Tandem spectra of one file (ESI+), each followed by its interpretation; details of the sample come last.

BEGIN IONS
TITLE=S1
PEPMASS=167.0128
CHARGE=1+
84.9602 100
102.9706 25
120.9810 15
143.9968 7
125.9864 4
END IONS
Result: Reads as inorganic or metal-containing ion. (p = 0.80). RT 1.5 min.

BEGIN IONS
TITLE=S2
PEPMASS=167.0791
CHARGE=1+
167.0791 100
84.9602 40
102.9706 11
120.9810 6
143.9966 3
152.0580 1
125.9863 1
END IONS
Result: Reads as inorganic or metal-containing ion. (p = 0.80). RT 0.8 min.

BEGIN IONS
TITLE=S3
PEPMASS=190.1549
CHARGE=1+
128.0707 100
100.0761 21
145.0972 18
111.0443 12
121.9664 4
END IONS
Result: Mass differences fit C2H7N to 145.0972. By mass alone: 145.0972 C6H13N2O2+, 100.0761 C5H10NO+. Ranked ion formulas (unconfirmed): C8H20N3O2+ 0.08. RT 0.9 min.

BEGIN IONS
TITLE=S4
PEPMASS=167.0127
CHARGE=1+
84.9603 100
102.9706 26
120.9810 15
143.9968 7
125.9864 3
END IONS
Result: Reads as inorganic or metal-containing ion. (p = 0.80). RT 1.7 min.

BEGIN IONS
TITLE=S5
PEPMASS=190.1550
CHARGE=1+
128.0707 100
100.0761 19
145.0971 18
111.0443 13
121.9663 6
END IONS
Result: Mass differences fit C2H7N to 145.0971. By mass alone: 145.0971 C6H13N2O2+, 100.0761 C5H10NO+. Ranked ion formulas (unconfirmed): C8H20N3O2+ 0.08. RT 0.7 min.

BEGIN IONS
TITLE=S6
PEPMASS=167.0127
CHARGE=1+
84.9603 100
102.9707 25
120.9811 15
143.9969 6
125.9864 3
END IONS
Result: Reads as inorganic or metal-containing ion. (p = 0.80). RT 1.2 min.

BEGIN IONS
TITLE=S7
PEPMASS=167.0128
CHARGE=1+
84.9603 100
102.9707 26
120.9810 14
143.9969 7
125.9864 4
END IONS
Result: Reads as inorganic or metal-containing ion. (p = 0.80). RT 1.4 min.

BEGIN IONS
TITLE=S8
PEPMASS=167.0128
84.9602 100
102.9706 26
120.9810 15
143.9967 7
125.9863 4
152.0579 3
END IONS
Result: Reads as inorganic or metal-containing ion. (p = 0.80). RT 0.7 min.

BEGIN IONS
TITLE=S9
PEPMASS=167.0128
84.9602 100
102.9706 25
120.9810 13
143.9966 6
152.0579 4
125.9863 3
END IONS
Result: Reads as inorganic or metal-containing ion. (p = 0.80). RT 0.8 min.

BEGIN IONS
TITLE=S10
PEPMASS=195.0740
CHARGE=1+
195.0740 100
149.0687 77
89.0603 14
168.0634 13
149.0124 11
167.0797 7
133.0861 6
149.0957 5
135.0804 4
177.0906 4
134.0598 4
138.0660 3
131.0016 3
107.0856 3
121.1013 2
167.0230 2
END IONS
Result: Mass differences fit HCN to 168.0634, CH2O2 to 149.0687. By mass alone: 89.0603 C4H9O2+. Possible markers: 89.0603 (polyethylene glycol unit). RT 1.4 min.

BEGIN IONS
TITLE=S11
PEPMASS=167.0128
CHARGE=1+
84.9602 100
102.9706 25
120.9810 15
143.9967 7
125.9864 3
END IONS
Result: Reads as inorganic or metal-containing ion. (p = 0.80). RT 1.9 min.

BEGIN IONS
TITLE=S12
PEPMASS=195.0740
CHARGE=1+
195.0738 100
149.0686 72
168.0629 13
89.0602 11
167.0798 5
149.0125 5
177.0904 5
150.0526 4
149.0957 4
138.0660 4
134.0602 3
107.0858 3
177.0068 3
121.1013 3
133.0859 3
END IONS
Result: Mass differences fit HCN to 168.0629, CH2O2 to 149.0686. By mass alone: 89.0602 C4H9O2+. Possible markers: 89.0602 (polyethylene glycol unit). RT 1.3 min.

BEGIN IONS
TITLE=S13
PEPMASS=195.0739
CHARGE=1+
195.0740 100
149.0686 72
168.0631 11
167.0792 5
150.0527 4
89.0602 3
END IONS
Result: Likely formula C7H12N2O3 ([M+Na]+, ion C7H12N2NaO3+). Another ion of the same compound would help confirm this. (p = 0.89). RT 1.2 min.
Peak formulas, by exact mass: 195.0740 precursor; 168.0631 C6H11NNaO3+ (HCN lost); 167.0792 C6H12N2NaO2+ (CO lost); 150.0527 C6H9NNaO2+ (CH3NO lost); 149.0686 C6H10N2NaO+ (CH2O2 lost); 89.0602 C4H9O2+

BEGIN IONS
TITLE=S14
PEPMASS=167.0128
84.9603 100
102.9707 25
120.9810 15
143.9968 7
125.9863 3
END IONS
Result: Reads as inorganic or metal-containing ion. (p = 0.80). RT 1.0 min.

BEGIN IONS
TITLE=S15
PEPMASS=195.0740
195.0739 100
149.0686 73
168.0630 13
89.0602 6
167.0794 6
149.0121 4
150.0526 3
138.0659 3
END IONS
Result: Likely formula C7H12N2O3 ([M+Na]+, ion C7H12N2NaO3+). Another ion of the same compound would help confirm this. (p = 0.89). RT 1.1 min.
Peak formulas, by exact mass: 195.0739 precursor; 168.0630 C6H11NNaO3+ (HCN lost); 167.0794 C6H12N2NaO2+ (CO lost); 150.0526 C6H9NNaO2+ (CH3NO lost); 149.0686 C6H10N2NaO+ (CH2O2 lost); 89.0602 C4H9O2+

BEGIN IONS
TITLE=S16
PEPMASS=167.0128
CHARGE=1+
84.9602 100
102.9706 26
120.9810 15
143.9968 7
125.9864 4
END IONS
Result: Reads as inorganic or metal-containing ion. (p = 0.80). RT 1.3 min.

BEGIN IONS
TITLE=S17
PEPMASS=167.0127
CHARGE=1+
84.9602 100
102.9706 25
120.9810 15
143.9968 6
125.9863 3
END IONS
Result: Reads as inorganic or metal-containing ion. (p = 0.80). RT 1.8 min.

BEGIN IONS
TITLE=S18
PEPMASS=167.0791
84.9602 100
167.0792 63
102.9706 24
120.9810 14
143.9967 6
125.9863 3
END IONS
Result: Reads as inorganic or metal-containing ion. (p = 0.80). RT 0.8 min.

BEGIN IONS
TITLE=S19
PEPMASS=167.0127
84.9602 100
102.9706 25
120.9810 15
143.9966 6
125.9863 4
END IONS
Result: Reads as inorganic or metal-containing ion. (p = 0.80). RT 0.9 min.

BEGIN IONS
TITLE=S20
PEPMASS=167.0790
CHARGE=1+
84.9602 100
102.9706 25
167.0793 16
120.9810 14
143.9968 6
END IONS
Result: Reads as inorganic or metal-containing ion. (p = 0.80). RT 0.9 min.

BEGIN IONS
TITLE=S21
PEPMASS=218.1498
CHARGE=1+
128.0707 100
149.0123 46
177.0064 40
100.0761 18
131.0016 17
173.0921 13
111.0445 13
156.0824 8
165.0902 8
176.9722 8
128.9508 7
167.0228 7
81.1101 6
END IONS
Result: Mass differences fit C2H7N to 173.0921. By mass alone: 173.0921 C7H13N2O3+, 128.0707 C6H10NO2+, 100.0761 C5H10NO+. RT 1.2 min.

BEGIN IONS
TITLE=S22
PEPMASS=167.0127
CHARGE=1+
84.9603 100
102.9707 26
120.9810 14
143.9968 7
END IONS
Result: Reads as inorganic or metal-containing ion. (p = 0.80). RT 1.6 min.

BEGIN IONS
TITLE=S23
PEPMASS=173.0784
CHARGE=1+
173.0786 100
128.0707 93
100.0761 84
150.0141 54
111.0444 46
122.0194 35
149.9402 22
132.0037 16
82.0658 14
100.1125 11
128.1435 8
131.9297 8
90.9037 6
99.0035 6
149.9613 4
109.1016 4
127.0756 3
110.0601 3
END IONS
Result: The ion is C6H14NaO4+. Another ion of the same compound would help confirm this. Much of the strong signal is not assigned to this ion. RT 1.2 min.

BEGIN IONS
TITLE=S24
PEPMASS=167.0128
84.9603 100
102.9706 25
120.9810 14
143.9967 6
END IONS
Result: Reads as inorganic or metal-containing ion. (p = 0.80). RT 0.9 min.

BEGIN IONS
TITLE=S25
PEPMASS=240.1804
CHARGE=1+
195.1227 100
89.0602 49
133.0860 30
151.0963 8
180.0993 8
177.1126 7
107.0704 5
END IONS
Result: [M+NH4]+ of C10H22O5, probably 3,6,9,12-Tetraoxatetradecan-1-ol, CCOCCOCCOCCOCCO. Class: Organooxygen compounds. (p = 0.73). RT 1.6 min.
Structure candidates for C10H22O5 [M+NH4]+, most likely first: 3,6,9,12-Tetraoxatetradecan-1-ol, CCOCCOCCOCCOCCO: 0.73; none of these: 0.27
Peak formulas, by exact mass: 195.1227 C8H19O5+ (C2H7N lost); 177.1126 C8H17O4+ (C2H9NO lost); 151.0963 C6H15O4+ (*OCCOCCOCCO); 107.0704 C4H11O3+ (*OCCOCCO); 89.0602 C4H9O2+

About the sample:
Source given for the study: environmental samples
MS platform: Q Exactive
Preparation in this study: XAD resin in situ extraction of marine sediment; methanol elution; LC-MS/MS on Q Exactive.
Material: marine sediment
Extract: XAD resin in situ extraction
Study: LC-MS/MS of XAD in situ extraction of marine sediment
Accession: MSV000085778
